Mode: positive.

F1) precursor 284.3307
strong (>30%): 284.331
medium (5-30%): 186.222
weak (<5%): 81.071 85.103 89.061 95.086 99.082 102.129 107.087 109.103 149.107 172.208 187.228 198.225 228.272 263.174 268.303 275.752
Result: Ion formula probably C19H42N+. RT 338 s.
Peak formulas, by exact mass: 85.103 = C6H13+ | 102.129 = C6H16N+ | 172.208 = C11H26N+ | 186.222 = C12H28N+ | 268.303 = C18H38N+ | 284.331 = C19H42N+ (precursor)

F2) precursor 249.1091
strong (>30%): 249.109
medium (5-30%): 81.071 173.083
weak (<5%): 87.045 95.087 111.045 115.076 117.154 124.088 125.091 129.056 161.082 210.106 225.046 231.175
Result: Ion formula probably C12H18NaO4+. This scan alone may not settle the call. RT 339 s.
Possible structures for C12H18O4 [M+Na]+ (probability): CCCCOC(=O)C1=CC(=O)CC(C)(C)O1: 18% | other: 82%
Peak formulas, by exact mass: 81.071 = C6H9+ | 87.045 = C4H7O2+ | 95.087 = C7H11+ | 111.045 = C6H7O2+ | 115.076 = C6H11O2+ | 129.056 = C6H9O3+ | 161.082 = C7H13O4+ | 173.083 = C8H13O4+ | 249.109 = C12H18NaO4+ (precursor)

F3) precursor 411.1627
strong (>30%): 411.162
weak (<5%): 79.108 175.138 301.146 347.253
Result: Ion formula probably C18H28NaO9+. This ion alone may not settle the call. RT 339 s.

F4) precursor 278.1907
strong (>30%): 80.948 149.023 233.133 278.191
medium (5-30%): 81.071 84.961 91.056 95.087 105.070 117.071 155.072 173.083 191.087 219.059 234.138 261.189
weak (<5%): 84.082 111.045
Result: Ion formula C20H24N+; adduct and structure open. RT 340 s.

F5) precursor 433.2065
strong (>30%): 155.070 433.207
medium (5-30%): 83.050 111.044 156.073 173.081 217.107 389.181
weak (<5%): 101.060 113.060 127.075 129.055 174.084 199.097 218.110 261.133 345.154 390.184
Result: [M+H]+ of C20H32O10; best candidate, uncertain: 1,4,7,14,17,20-hexaoxacyclohexacosane-8,13,21,26-tetrone, O=C1CCCCC(=O)OCCOCCOC(=O)CCCCC(=O)OCCOCCO1. Likely class: Carboxylic acids and derivatives. RT 341 s.
Possible structures for C20H32O10 [M+H]+ (probability): 1,4,7,14,17,20-hexaoxacyclohexacosane-8,13,21,26-tetrone, O=C1CCCCC(=O)OCCOCCOC(=O)CCCCC(=O)OCCOCCO1: 67% | other: 33%
Peak formulas, by exact mass: 83.050 = C5H7O+ | 111.044 = C6H7O2+ | 127.075 = C7H11O2+ | 129.055 = C6H9O3+ | 155.070 = C8H11O3+ | 173.081 = C8H13O4+ | 217.107 = C10H17O5+ | 389.181 = C18H29O9+ | 433.207 = C20H33O10+ (precursor)

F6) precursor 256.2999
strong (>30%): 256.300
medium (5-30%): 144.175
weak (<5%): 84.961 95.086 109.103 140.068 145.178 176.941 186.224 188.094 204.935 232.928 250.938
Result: Ion formula C17H38N+; adduct and structure open. This scan alone may not settle the call. RT 343 s.
Peak formulas, by exact mass: 144.175 = C9H22N+ | 256.300 = C17H38N+ (precursor)

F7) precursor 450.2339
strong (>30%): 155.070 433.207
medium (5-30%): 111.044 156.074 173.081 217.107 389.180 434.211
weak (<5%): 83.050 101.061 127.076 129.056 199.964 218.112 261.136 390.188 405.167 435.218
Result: [M+NH4]+ of C20H32O10, probably 1,4,7,14,17,20-hexaoxacyclohexacosane-8,13,21,26-tetrone, O=C1CCCCC(=O)OCCOCCOC(=O)CCCCC(=O)OCCOCCO1. Likely class: Carboxylic acids and derivatives. RT 344 s.
Possible structures for C20H32O10 [M+NH4]+ (probability): 1,4,7,14,17,20-hexaoxacyclohexacosane-8,13,21,26-tetrone, O=C1CCCCC(=O)OCCOCCOC(=O)CCCCC(=O)OCCOCCO1: 74% | other: 26%
Peak formulas, by exact mass: 111.044 = C6H7O2+ | 155.070 = C8H11O3+ | 173.081 = C8H13O4+ | 217.107 = C10H17O5+ | 389.180 = C18H29O9+ | 433.207 = C20H33O10+

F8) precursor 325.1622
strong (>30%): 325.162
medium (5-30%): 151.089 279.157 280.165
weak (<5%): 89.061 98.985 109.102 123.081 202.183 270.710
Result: Ion formula probably C15H26NaO6+. This spectrum alone may not be enough to confirm it. RT 344 s.
Peak formulas, by exact mass: 89.061 = C4H9O2+ | 109.102 = C8H13+ | 123.081 = C8H11O+ | 279.157 = C14H24NaO4+ | 325.162 = C15H26NaO6+ (precursor)

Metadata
Mass spectrometer: Q Exactive
Preparation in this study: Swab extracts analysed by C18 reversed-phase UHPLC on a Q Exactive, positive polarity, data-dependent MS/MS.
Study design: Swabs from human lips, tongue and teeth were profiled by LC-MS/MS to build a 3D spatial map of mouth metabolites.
Run type: standard
Method: C18 RP-UHPLC, Q Exactive, positive mode
Dataset: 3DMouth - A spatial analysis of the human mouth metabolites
Keywords: Human, Swab, Mouth, Teeth
Accession: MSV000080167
